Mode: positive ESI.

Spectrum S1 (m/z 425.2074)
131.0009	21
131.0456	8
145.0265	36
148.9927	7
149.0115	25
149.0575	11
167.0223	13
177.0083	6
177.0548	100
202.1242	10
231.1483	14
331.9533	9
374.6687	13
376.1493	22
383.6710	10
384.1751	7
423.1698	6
Likely formula C24H28N2O5 ([M+H]+, ion C24H29N2O5+). tR 4.7 min.

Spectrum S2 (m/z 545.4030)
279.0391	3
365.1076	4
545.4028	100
Composition C28H58NaO8+; not identified further. Another ion of the same compound would help confirm this. tR 8.4 min.

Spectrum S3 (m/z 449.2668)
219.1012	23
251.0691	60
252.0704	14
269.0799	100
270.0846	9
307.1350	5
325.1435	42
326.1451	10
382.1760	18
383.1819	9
Best ion formula, uncertain: C27H38NaO4+. Another ion of the same compound would help confirm this. tR 8.6 min.

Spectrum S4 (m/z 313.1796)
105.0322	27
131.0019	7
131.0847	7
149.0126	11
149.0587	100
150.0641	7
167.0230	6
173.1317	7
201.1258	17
Likely formula C20H24O3 ([M+H]+, ion C20H25O3+). Confidence 0.73. tR 6.6 min.
Annotated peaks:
105.0322 C7H5O+
131.0847 C10H11+
149.0587 C9H9O2+
173.1317 C13H17+
201.1258 C14H17O+

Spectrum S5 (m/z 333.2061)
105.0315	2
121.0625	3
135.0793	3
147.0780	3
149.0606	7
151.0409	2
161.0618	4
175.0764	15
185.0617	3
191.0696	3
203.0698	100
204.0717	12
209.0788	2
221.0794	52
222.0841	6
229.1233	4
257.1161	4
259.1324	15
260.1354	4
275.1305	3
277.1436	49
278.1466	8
Tentative formulas, best first: C20H29O4+ (score 0.78, explains 47%). If right, neutral C20H28O4, [M+H]+. Under C20H29O4+: peaks explained: 277.1436 C16H21O4+, 259.1324 C16H19O3+, 221.0794 C12H13O4+, 203.0698 C12H11O3+. Precursor loses C4H8 to 277.1436. tR 8.6 min.

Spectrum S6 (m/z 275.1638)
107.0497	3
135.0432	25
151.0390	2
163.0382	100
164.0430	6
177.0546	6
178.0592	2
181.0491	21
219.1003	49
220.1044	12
Best ion formula, uncertain: C17H23O3+. Confidence 0.80. tR 8.9 min.
Candidates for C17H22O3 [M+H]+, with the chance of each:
Nervogenic acid, CC(C)=CCc1cc(C(=O)O)cc(CC=C(C)C)c1O, p=0.21
not listed, p=0.79
Annotated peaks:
135.0432 C8H7O2+
163.0382 C9H7O3+
177.0546 C10H9O3+
219.1003 C13H15O3+

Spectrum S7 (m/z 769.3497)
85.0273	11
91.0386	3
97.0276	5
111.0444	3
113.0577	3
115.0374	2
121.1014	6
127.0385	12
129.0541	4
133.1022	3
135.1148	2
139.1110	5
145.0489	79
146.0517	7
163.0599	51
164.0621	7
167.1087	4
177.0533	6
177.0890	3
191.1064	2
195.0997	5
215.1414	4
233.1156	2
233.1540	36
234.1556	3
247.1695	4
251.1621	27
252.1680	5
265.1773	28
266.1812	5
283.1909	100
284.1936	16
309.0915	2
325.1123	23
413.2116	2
Small ions: 127.0385 C6H7O3+, 121.1014 C9H13+. tR 4.5 min.

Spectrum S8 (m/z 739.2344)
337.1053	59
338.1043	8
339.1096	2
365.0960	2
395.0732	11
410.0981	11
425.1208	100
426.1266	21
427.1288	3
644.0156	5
Tentative formulas, best first: C36H39N2O15+ (score 0.17, explains 89%). tR 5.7 min.

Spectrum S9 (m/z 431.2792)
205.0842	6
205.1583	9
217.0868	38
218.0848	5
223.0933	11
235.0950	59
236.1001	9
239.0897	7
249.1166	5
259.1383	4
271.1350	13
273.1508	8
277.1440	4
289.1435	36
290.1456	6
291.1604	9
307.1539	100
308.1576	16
Likely formula C26H38O5 ([M+H]+, ion C26H39O5+). This scan alone may not settle the call. Confidence 0.92. tR 8.4 min.
Annotated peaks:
205.1583 C14H21O+
235.0950 C13H15O4+
239.0897 C12H15O5+
277.1440 C16H21O4+
289.1435 C17H21O4+
307.1539 C17H23O5+

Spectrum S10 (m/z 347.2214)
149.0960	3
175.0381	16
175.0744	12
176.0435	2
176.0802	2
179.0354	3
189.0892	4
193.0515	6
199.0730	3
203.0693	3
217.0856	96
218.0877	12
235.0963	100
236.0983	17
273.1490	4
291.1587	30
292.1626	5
[M+H]+ of C21H30O4; a weak lead is Deoxyhumulone, CC(C)=CCc1c(O)c(CC=C(C)C)c(O)c(C(=O)CC(C)C)c1O or something close to it. Confidence 0.51. tR 8.1 min.
Candidates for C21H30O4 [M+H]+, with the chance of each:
Deoxyhumulone, CC(C)=CCc1c(O)c(CC=C(C)C)c(O)c(C(=O)CC(C)C)c1O, p=0.26
deoxyadlupulone, CCC(C)C(=O)c1c(O)c(CC=C(C)C)c(O)c(CC=C(C)C)c1O, p=0.13
not listed, p=0.61
Annotated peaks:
175.0381 C10H7O3+
175.0744 C11H11O2+
217.0856 C13H13O3+
235.0963 C13H15O4+
273.1490 C17H21O3+
291.1587 C17H23O4+

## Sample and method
Source given for the study: food metagenome
MS platform: maXis
Material: beverage
Extract: ethanol-water (9:1)
Method: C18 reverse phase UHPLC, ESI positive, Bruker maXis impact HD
Food category: beverage_alcoholic
Setting: liquid
Project: GFOP - Food - Beverage - Data set 1
